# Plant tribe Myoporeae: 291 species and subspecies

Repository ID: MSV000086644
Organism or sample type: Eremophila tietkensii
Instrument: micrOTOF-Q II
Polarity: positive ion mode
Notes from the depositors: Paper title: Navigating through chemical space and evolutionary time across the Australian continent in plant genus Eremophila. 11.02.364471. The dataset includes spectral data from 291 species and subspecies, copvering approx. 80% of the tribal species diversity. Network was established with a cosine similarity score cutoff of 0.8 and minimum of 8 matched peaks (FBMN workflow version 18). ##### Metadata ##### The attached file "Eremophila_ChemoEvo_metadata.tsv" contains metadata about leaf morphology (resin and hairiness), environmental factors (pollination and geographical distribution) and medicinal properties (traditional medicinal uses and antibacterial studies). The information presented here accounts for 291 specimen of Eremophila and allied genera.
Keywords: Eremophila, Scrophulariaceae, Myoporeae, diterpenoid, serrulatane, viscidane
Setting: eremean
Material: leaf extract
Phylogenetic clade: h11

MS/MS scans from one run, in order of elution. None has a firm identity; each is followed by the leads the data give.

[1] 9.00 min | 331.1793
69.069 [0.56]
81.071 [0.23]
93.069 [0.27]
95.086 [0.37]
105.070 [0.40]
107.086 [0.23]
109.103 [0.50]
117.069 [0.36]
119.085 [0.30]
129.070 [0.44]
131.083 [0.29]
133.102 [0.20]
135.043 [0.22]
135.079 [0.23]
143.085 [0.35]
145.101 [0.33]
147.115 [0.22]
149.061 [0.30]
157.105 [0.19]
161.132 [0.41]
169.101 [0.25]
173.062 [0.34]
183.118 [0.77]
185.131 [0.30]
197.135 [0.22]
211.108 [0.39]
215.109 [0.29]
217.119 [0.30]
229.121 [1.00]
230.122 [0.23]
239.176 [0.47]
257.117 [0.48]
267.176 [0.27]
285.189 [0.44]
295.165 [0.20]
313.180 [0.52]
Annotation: Probably not a sample metabolite as such: calcium adduct ion, CaC18H29NO2+.

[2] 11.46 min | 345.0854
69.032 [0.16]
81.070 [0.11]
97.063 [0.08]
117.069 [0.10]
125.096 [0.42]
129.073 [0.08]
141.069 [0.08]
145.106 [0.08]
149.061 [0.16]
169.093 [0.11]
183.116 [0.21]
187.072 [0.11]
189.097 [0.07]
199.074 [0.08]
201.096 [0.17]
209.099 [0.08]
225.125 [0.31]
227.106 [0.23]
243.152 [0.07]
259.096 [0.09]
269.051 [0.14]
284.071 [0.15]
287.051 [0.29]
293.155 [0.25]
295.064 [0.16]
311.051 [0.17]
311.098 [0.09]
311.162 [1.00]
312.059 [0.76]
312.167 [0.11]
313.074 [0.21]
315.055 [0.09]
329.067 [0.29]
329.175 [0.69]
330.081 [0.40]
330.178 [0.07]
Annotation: Reads as metal adduct ion.

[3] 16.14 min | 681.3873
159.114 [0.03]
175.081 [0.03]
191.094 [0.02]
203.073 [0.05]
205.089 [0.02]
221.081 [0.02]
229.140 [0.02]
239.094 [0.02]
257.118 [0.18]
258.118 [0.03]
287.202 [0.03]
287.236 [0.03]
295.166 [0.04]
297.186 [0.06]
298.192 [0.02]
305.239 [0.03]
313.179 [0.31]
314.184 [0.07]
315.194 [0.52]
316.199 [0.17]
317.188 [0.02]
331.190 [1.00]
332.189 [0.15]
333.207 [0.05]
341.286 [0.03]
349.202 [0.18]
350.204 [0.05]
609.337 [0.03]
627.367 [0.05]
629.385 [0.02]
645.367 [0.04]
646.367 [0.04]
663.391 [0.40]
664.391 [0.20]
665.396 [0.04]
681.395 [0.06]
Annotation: Tentative composition C36H57O12+. A better scan would help confirm this.
Peak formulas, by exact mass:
627.367: C33H55O11+ (loss of C3H2O)
349.202: C20H29O5+
333.207: C20H29O4+
331.190: C20H27O4+
315.194: C20H27O3+
313.179: C20H25O3+
297.186: C20H25O2+
295.166: C20H23O2+
257.118: C16H17O3+

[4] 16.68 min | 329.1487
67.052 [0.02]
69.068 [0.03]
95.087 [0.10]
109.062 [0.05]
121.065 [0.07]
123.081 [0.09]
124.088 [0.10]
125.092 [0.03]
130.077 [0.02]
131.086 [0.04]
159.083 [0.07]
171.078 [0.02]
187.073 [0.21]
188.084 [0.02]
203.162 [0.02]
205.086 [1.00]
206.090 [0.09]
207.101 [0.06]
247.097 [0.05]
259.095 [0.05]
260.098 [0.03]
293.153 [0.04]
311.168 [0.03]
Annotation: Tentative composition C18H21N2O4+.
Peak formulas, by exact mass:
259.095: C15H15O4+ (loss of C3H6N2)
247.097: C14H15O4+ (loss of C4H6N2)
207.101: C12H15O3+
205.086: C12H13O3+
123.081: C8H11O+
121.065: C8H9O+
109.062: C2H9N2O3+
95.087: C7H11+

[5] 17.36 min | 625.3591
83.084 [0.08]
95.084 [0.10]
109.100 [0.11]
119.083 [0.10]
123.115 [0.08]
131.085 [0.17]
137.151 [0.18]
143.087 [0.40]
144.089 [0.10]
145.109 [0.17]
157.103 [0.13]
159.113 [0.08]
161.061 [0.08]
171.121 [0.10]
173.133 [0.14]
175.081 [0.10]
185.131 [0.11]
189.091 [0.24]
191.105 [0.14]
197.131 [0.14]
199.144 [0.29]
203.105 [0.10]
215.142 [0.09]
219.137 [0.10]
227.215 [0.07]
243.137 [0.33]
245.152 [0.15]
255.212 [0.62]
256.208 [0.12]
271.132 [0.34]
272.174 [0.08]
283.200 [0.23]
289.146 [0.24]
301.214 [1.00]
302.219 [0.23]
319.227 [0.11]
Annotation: Tentative composition C33H53O11+.
Peak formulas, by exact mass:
319.227: C20H31O3+
301.214: C20H29O2+
289.146: C17H21O4+
271.132: C17H19O3+
255.212: C19H27+
245.152: C16H21O2+
243.137: C16H19O2+
219.137: C14H19O2+
215.142: C15H19O+
203.105: C13H15O2+
197.131: C15H17+
191.105: C12H15O2+
189.091: C12H13O2+
185.131: C14H17+
173.133: C13H17+
161.061: C10H9O2+
157.103: C12H13+
131.085: C10H11+
123.115: C9H15+
109.100: C8H13+
95.084: C7H11+
83.084: C6H11+

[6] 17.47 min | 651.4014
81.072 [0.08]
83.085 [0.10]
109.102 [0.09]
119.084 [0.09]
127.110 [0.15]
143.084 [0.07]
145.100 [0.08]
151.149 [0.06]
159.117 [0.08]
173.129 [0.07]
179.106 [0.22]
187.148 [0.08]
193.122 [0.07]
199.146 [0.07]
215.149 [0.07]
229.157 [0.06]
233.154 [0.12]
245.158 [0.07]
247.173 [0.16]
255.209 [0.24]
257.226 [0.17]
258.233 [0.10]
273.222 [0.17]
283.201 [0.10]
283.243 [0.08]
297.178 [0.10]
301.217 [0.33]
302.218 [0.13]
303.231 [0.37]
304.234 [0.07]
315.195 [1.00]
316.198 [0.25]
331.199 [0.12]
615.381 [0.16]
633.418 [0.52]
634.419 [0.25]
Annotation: Tentative composition C36H59O10+. The call may need more than this one scan.
Peak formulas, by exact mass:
315.195: C20H27O3+
303.231: C20H31O2+
301.217: C20H29O2+
283.243: C21H31+
273.222: C19H29O+
257.226: C19H29+
255.209: C19H27+
233.154: C15H21O2+
229.157: C16H21O+
199.146: C15H19+
193.122: C12H17O2+
187.148: C14H19+
179.106: C11H15O2+
159.117: C12H15+
151.149: C11H19+
145.100: C11H13+
143.084: C11H11+
127.110: C8H15O+
119.084: C9H11+
109.102: C8H13+
83.085: C6H11+
